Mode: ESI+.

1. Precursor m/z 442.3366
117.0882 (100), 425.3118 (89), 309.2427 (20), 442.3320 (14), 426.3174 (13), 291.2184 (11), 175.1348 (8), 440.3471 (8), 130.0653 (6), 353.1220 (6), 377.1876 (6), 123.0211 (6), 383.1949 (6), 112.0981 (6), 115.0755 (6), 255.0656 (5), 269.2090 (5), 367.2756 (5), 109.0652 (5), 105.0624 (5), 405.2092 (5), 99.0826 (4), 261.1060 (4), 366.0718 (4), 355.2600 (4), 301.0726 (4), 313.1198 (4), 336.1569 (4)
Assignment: Best ion formula, uncertain: C21H48NO8+. This scan alone may not settle the call. Eluted at 856 s.

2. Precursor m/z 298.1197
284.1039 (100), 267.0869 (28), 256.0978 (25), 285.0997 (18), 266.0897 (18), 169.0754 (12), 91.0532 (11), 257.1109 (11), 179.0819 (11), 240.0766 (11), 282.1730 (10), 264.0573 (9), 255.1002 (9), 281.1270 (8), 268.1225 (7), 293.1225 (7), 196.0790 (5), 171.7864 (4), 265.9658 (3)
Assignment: Formula candidates: C16H16N3O3+, score 0.59. If right, neutral C16H15N3O3, [M+H]+. Under C16H16N3O3+: assigned ions: 284.1039 C15H14N3O3+, 266.0897 C15H12N3O2+, 256.0978 C15H14NO3+, 240.0766 C13H10N3O2+, 179.0819 C9H11N2O2+, 169.0754 C11H9N2+, 91.0532 C7H7+. Losses from the precursor: CH4O to 266.0897, C5H7NO3 to 169.0754. Eluted at 788 s.

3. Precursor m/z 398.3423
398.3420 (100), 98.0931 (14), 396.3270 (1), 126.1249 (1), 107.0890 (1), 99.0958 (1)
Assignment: The ion is C27H44NO+. This scan alone may not settle the call. Eluted at 830 s.

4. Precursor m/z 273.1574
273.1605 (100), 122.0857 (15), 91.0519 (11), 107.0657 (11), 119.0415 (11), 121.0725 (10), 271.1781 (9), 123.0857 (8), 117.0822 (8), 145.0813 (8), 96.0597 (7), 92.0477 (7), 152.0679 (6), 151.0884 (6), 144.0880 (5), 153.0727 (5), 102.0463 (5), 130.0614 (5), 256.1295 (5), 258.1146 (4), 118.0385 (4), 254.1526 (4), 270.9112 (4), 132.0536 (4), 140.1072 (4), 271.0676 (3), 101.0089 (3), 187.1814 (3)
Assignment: Best ion formula, uncertain: C16H21N2O2+. This scan alone may not settle the call. Eluted at 805 s.

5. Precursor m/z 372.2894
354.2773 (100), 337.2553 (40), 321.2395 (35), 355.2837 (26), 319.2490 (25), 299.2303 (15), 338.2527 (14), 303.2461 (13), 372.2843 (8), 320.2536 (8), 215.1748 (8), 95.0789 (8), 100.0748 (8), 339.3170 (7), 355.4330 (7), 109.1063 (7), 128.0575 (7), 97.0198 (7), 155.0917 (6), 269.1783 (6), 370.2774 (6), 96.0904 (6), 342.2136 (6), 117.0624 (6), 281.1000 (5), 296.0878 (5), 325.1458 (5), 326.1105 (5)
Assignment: The ion is C24H38NO2+. This scan alone may not settle the call. Eluted at 866 s.

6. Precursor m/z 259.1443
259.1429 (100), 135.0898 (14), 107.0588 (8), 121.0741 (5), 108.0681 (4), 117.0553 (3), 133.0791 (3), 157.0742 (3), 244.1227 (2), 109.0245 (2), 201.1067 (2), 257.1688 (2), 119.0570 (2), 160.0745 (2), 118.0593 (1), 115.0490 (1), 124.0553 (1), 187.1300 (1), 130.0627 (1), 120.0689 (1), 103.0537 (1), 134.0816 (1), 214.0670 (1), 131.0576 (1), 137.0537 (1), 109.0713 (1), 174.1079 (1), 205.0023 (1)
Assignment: Best ion formula, uncertain: C15H19N2O2+. Eluted at 869 s.
Peak assignments: m/z 259.1429 precursor; m/z 160.0745 C10H10NO+ (loss of C5H9NO); m/z 157.0742 C10H9N2+; m/z 135.0898 C8H11N2+; m/z 130.0627 C9H8N+; m/z 121.0741 C7H9N2+; m/z 115.0490 C4H7N2O2+; m/z 107.0588 C6H7N2+; m/z 103.0537 C8H7+

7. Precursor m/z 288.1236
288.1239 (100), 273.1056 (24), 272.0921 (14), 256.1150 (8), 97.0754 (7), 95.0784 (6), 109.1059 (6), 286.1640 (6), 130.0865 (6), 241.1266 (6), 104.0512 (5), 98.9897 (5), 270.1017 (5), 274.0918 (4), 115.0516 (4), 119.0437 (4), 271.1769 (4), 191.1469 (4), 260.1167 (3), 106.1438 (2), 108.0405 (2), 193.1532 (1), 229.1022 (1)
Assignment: Best ion formula, uncertain: C16H18NO4+. This scan alone may not settle the call. Eluted at 816 s.

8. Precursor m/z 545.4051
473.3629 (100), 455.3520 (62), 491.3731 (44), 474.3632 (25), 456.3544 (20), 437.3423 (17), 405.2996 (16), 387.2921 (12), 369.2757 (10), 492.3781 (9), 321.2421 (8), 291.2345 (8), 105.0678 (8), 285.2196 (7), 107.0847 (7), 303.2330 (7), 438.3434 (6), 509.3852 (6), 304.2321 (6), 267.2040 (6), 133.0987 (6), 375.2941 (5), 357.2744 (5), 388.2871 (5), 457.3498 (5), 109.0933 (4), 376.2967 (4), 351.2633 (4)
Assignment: Likely formula C30H56O8 ([M+H]+, ion C30H57O8+). Eluted at 839 s.
Structure candidates for C30H56O8 [M+H]+, most likely first: Cryptocaryol C, CCCCCCCCCCCCCCCC(O)CC(O)CC(O)CC(O)CC(O)CC1OC(=O)C=CC1O (0.38); not listed (0.62)
Peak assignments: m/z 509.3852 C30H53O6+ (loss of 2 H2O); m/z 491.3731 C30H51O5+ (loss of 3 H2O); m/z 473.3629 C30H49O4+ (loss of H8O4); m/z 457.3498 C26H49O6+ (loss of C4H8O2); m/z 455.3520 C30H47O3+ (loss of H10O5); m/z 437.3423 C23H49O7+; m/z 285.2196 C20H29O+; m/z 133.0987 C10H13+; m/z 107.0847 C8H11+; m/z 105.0678 C8H9+

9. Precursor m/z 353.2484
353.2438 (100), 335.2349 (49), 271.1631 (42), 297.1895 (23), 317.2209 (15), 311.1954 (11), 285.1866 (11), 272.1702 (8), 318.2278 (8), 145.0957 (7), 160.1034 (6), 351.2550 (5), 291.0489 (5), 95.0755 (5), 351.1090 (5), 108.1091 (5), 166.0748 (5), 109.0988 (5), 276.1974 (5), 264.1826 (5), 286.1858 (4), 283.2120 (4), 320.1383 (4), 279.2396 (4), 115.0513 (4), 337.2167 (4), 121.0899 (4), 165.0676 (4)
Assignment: Best ion formula, uncertain: C24H33O2+. Eluted at 903 s.

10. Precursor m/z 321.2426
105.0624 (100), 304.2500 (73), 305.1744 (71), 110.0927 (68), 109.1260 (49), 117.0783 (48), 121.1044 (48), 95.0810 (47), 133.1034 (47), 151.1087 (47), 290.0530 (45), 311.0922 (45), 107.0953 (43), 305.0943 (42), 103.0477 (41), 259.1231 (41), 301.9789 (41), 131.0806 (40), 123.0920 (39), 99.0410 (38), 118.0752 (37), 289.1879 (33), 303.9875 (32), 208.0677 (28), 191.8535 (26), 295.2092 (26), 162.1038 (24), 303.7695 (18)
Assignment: Best ion formula, uncertain: C20H33O3+. Some main peaks are unassigned, so the spectrum may be mixed. Eluted at 822 s.

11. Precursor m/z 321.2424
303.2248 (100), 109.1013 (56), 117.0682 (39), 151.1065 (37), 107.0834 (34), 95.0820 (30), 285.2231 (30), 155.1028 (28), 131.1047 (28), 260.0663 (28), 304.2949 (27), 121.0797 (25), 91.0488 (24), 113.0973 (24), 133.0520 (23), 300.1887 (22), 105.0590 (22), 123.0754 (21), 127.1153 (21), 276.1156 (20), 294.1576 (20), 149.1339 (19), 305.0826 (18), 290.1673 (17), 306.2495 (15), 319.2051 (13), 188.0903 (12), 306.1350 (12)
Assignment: The ion is C20H33O3+. Some main peaks are unassigned, so the spectrum may be mixed. Eluted at 837 s.

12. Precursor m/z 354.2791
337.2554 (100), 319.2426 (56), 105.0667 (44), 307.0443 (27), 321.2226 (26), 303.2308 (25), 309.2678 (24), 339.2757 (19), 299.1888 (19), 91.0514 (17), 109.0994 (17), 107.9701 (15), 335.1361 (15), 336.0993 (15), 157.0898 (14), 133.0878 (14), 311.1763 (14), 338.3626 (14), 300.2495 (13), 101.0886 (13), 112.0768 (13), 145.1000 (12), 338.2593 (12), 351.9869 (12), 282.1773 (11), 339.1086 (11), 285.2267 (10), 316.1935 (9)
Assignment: Losses from the precursor: H2O + NH3 to 319.2426. Low-mass fragments fit 112.0768 C6H10NO+. Eluted at 864 s.

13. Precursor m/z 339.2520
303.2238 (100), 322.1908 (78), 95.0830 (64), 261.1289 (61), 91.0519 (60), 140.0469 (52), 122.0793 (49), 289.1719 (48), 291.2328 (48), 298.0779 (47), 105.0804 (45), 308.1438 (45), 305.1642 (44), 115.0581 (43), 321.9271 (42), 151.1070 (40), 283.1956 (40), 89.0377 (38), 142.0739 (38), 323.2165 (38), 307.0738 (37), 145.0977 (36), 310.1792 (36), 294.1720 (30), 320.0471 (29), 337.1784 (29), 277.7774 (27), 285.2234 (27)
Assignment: Best ion formula, uncertain: C20H35O4+. Another ion of the same compound would help confirm this. Some main peaks are unassigned, so the spectrum may be mixed. Eluted at 937 s.

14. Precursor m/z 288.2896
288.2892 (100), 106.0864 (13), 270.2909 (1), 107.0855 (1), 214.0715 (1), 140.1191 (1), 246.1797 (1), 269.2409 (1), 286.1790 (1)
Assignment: Best ion formula, uncertain: C17H38NO2+. Eluted at 908 s.
Structure candidates for C17H34O2 [M+NH4]+, most likely first: Methyl hexadecanoate, CCCCCCCCCCCCCCCC(=O)OC (0.30); FA 17:0, CCCCCCCCCCCCCCCCC(=O)O (0.04); not listed (0.66)
Peak assignments: m/z 288.2892 precursor; m/z 107.0855 C8H11+; m/z 106.0864 C4H12NO2+

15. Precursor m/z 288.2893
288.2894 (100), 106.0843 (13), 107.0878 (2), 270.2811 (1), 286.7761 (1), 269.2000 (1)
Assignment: The ion is C17H38NO2+. Eluted at 917 s.
Structure candidates for C17H34O2 [M+NH4]+, most likely first: Methyl hexadecanoate, CCCCCCCCCCCCCCCC(=O)OC (0.30); FA 17:0, CCCCCCCCCCCCCCCCC(=O)O (0.06); not listed (0.64)
Peak assignments: m/z 288.2894 precursor; m/z 106.0843 C4H12NO2+

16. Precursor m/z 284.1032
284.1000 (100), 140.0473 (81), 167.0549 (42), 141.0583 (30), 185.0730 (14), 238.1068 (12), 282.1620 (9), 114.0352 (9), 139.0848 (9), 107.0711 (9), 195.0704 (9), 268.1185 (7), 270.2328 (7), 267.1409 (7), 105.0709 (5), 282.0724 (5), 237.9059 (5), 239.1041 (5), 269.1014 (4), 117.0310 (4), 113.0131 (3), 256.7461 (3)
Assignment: Likely formula C15H13N3O3 ([M+H]+, ion C15H14N3O3+). Eluted at 922 s.
Structure candidates for C15H13N3O3 [M+H]+, most likely first: 2-(9H-pyrido[3,4-b]indole-3-carbonylamino)propanoic acid, CC(NC(=O)c1cc2c(cn1)[nH]c1ccccc12)C(=O)O (0.20); methyl 2-(9H-pyrido[3,4-b]indole-3-carbonylamino)acetate, COC(=O)CNC(=O)c1cc2c(cn1)[nH]c1ccccc12 (0.10); not listed (0.70)
Peak assignments: m/z 284.1000 precursor; m/z 140.0473 C10H6N+; m/z 105.0709 C8H9+

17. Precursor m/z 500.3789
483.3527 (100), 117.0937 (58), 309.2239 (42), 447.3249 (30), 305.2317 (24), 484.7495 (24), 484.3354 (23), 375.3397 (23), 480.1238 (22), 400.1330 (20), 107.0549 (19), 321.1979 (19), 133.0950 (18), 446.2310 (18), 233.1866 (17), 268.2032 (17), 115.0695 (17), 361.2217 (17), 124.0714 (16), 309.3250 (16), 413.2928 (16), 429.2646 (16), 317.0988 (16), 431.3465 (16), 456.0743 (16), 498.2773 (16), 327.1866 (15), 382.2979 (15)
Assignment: Losses from the precursor: NH3 to 483.3527. Low-mass fragments fit 133.0950 C5H13N2O2+. Eluted at 942 s.

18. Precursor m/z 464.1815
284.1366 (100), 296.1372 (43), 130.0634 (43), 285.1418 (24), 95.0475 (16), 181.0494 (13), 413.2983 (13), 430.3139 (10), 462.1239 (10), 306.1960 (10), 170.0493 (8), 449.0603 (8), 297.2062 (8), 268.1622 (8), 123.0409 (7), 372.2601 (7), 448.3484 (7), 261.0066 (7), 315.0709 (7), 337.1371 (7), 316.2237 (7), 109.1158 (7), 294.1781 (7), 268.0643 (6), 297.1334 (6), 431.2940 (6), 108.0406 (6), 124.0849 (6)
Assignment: Formula candidates: C25H26N3O6+, score 0.11. Eluted at 872 s.

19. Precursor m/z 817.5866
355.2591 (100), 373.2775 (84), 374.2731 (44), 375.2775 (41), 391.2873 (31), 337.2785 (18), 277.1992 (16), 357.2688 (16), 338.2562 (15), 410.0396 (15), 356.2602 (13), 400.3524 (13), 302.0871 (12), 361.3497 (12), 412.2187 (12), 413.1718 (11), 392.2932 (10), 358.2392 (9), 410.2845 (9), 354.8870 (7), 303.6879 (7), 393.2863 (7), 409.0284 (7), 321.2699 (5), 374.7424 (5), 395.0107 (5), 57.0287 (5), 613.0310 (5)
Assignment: Best ion formula, uncertain: C48H81O10+. Eluted at 813 s.

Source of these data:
Organism or sample type: Bacteria (unidentified marine isolate)
Acquired on: micrOTOF-Q II
Insecticidal activity class: C
Method: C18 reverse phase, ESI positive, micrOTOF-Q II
Material: bacterial culture extract
Extract: ethyl acetate
Medium: A1 liquid medium
Project: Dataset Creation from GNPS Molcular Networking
Tags: Marine, Bacteria
